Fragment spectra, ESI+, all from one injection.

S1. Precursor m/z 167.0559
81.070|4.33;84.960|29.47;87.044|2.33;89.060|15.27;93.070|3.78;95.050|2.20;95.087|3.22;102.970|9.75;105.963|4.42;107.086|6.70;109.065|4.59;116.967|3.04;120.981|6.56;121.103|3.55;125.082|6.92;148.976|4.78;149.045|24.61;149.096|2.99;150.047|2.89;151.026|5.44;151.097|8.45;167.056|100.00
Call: Mass differences fit H2O to 149.045. Fragments with one fitting formula: 89.060 C4H9O2+, 87.044 C4H7O2+. RT = 1.0 min

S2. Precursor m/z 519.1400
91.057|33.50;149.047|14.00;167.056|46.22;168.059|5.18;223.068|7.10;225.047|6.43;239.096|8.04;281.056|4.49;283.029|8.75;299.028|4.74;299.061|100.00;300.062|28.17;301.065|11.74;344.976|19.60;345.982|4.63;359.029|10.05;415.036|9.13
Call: Reads as siloxane background ion. (p = 0.95). RT = 1.0 min

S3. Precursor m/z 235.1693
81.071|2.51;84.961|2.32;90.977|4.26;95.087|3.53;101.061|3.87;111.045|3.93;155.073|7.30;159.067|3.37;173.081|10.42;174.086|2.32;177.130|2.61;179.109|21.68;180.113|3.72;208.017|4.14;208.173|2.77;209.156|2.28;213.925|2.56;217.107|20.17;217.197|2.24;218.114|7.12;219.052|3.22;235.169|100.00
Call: Best ion formula, uncertain: C13H24NaO2+. Another ion of the same compound would help confirm this. RT = 1.0 min

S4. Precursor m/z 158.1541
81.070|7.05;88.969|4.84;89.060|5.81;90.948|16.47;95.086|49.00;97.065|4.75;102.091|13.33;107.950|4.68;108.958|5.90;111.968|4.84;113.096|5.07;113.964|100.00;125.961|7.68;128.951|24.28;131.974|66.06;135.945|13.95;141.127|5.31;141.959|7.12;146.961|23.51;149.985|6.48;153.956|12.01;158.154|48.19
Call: Best ion formula, uncertain: C9H20NO+. The call may need more than this one scan. Some main peaks are unassigned, so the spectrum may be mixed. RT = 1.0 min

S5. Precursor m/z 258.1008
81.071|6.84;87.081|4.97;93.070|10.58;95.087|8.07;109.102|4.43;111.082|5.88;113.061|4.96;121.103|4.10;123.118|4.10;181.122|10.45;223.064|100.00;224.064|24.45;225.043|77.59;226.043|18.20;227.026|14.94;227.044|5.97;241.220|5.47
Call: Reads as siloxane background ion. (p = 0.95). RT = 0.9 min

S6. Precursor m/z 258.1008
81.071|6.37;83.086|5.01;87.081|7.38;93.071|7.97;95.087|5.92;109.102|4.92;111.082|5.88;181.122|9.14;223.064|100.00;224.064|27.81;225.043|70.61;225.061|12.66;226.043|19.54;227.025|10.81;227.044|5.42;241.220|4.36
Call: Reads as siloxane background ion. (p = 0.95). RT = 1.0 min

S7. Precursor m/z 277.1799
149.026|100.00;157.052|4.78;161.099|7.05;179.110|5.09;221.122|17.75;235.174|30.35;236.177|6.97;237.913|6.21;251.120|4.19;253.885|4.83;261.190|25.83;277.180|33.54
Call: Composition C17H25O3+; not identified further. A better scan would help confirm this. Some main peaks are unassigned, so the spectrum may be mixed. RT = 0.9 min

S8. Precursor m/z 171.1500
79.054|11.37 (C6H7+ loss of C3H12N2O);81.070|20.72 (C6H9+ loss of C3H10N2O);83.049|8.25 (C5H7O+ loss of C4H12N2);83.086|24.46 (C6H11+ loss of C3H8N2O);84.960|22.81;85.065|9.83 (C5H9O+ loss of C4H10N2);89.071|69.14 (C3H9N2O+ loss of C6H10);90.948|8.70;93.070|20.79 (C7H9+ loss of C2H10N2O);95.086|33.01 (C7H11+ loss of C2H8N2O);97.065|16.36 (C6H9O+ loss of C3H10N2);99.044|8.32;107.086|25.98 (C8H11+ loss of CH8N2O);109.101|42.63 (C8H13+ loss of CH6N2O);111.080|10.68 (C7H11O+ loss of C2H8N2);125.096|8.53 (C8H13O+ loss of CH6N2);135.117|27.66;149.961|10.99;153.091|7.92;153.127|19.15;167.972|7.51;171.149|100.00 (precursor)
Call: C9H19N2O+; most likely C9H18N2O as [M+H]+. No structure assigned. (p = 0.75). RT = 1.0 min

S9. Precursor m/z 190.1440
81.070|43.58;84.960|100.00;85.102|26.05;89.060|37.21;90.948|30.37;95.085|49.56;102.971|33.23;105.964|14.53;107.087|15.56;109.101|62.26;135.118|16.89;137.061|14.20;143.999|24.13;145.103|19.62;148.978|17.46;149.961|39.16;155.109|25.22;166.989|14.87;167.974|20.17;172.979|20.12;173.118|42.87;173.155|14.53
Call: C9H20NO3+; most likely C9H16O3 as [M+NH4]+. No structure assigned. Some main peaks are unassigned, so the spectrum may be mixed. RT = 1.0 min

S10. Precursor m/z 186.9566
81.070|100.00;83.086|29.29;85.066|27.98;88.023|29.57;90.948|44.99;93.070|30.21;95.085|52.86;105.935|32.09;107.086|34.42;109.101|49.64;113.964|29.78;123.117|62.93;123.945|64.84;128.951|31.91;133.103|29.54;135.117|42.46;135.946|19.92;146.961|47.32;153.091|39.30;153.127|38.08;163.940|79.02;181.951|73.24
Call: Reads as inorganic or metal-containing ion. A better scan would help confirm this. (p = 0.78). RT = 1.0 min

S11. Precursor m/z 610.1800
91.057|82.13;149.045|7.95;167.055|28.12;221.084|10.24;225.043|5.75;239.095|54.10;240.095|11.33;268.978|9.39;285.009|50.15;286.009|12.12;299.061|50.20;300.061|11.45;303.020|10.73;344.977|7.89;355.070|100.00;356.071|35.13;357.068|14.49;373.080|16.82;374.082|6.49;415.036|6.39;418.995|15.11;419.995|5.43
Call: Reads as siloxane background ion. (p = 0.95). RT = 1.0 min

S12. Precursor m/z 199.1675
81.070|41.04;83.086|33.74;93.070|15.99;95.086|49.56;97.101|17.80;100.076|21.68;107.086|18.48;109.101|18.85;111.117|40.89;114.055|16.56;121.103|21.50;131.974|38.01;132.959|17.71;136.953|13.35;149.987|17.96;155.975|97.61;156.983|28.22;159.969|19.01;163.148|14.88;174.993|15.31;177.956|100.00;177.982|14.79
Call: Best ion formula, uncertain: C12H23O2+. A better scan would help confirm this. Some main peaks are unassigned, so the spectrum may be mixed. RT = 1.0 min

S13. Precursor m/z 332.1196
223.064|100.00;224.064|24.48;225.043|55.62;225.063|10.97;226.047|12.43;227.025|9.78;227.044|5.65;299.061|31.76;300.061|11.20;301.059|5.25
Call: Reads as siloxane background ion. (p = 0.95). RT = 1.0 min

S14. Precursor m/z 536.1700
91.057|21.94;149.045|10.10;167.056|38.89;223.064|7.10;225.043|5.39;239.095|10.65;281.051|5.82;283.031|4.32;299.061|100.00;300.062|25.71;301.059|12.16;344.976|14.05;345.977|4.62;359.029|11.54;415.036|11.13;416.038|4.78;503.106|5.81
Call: Reads as siloxane background ion. (p = 0.95). RT = 0.9 min

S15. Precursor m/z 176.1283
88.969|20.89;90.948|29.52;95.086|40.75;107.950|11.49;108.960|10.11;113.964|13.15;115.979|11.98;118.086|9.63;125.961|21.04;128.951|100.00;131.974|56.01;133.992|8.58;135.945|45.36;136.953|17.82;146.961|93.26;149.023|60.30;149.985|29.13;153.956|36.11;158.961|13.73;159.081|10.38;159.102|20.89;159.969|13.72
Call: C8H18NO3+; most likely C8H14O3 as [M+NH4]+. No structure assigned. Some main peaks are unassigned, so the spectrum may be mixed. RT = 1.0 min

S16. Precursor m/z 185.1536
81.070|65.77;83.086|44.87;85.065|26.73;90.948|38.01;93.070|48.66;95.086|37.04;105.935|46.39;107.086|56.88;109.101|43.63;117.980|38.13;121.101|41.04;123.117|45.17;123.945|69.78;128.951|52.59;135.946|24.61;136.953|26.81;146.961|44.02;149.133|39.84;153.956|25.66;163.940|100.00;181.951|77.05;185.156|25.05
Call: C11H21O2+; most likely C11H20O2 as [M+H]+. No structure assigned. Some main peaks are unassigned, so the spectrum may be mixed. RT = 1.0 min

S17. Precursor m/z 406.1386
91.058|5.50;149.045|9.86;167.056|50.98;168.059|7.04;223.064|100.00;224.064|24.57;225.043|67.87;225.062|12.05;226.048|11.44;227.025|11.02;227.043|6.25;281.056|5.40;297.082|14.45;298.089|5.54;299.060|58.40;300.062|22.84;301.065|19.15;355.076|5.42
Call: Reads as siloxane background ion. (p = 0.95). RT = 0.9 min

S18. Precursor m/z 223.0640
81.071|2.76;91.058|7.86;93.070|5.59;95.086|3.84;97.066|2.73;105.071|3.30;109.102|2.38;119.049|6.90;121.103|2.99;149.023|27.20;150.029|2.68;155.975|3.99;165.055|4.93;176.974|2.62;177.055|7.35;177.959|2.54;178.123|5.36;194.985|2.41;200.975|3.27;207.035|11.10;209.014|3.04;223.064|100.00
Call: Fragments with one fitting formula: 95.086 C7H11+, 81.071 C6H9+. RT = 1.0 min

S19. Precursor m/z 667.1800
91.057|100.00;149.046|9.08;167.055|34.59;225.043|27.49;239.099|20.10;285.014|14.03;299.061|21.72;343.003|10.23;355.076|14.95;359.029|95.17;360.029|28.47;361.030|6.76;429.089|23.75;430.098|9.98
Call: Reads as siloxane background ion. (p = 0.95). RT = 1.0 min

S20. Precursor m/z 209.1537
79.055|3.69 (C6H7+ loss of C7H14O2);81.070|6.38 (C6H9+ loss of C7H12O2);83.087|4.04 (C6H11+ loss of C7H10O2);87.045|4.40 (C4H7O2+ loss of C9H14);93.070|4.98 (C7H9+ loss of C6H12O2);95.086|12.33 (C7H11+ loss of C6H10O2);97.066|3.90 (C6H9O+ loss of C7H12O);99.045|4.10 (C5H7O2+ loss of C8H14);105.034|22.75 (C7H5O+ loss of C6H16O);107.087|6.77 (C8H11+ loss of C5H10O2);109.101|9.20 (C8H13+ loss of C5H8O2);121.102|5.32 (C9H13+ loss of C4H8O2);123.082|3.90 (C8H11O+ loss of C5H10O);123.118|3.78 (C9H15+ loss of C4H6O2);133.103|4.49 (C10H13+ loss of C3H8O2);135.082|4.18 (C9H11O+ loss of C4H10O);135.118|4.96 (C10H15+ loss of C3H6O2);137.098|4.43;149.062|9.41;153.091|7.06 (C9H13O2+ loss of C4H8);175.151|3.86;209.154|100.00 (precursor)
Call: C13H21O2+; most likely C13H20O2 as [M+H]+. No structure assigned. (p = 0.81). RT = 1.0 min.
Candidates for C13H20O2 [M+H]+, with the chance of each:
CC(=O)C=CC12OC1(C)CCCC2(C)C: 0.09
CC1=CC(=O)CC(C)(C)C1C=CC(C)O: 0.06
not listed: 0.85

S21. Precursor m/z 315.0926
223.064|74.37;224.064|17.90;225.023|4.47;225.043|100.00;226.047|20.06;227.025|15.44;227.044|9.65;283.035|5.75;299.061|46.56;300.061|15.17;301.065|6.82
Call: Reads as siloxane background ion. (p = 0.95). RT = 1.0 min

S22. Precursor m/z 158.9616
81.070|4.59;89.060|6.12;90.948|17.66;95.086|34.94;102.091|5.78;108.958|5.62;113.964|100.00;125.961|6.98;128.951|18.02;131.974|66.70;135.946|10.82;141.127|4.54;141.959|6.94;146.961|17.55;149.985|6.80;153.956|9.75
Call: Reads as inorganic or metal-containing ion. (p = 0.80). RT = 1.0 min

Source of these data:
Mass spectrometer: Q Exactive
Study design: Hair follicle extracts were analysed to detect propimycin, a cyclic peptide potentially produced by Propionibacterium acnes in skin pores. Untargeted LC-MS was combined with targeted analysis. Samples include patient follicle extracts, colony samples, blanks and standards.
Run details: run type: blank
Dataset: hair follicles propimycin detection
